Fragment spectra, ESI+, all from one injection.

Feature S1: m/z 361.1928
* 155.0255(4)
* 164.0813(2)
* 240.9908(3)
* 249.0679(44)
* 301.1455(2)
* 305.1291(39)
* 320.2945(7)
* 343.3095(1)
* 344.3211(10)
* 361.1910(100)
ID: Losses from the precursor: C4H8 to 305.1291. Formula candidates: C21H30O3P+ (50% of fragment height). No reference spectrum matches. Eluted at 279 s.

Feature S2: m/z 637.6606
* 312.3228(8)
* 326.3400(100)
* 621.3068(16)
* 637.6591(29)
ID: Formula candidates: C41H85N2O2+ (46% of fragment height). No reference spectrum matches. Eluted at 280 s.

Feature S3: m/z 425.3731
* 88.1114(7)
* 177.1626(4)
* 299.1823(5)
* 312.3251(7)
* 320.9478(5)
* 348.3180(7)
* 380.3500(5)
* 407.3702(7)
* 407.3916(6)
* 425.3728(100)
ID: Losses from the precursor: CH3NO to 380.3500. Fragments with one fitting formula: 88.1114 C5H14N+. No formula scored well. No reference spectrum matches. Eluted at 283 s.

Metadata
Source: Mus musculus
Sample: treatment: high-fat diet; material: dorsal root ganglia; time: 16 weeks of age; strain: C57BL/6
Dataset: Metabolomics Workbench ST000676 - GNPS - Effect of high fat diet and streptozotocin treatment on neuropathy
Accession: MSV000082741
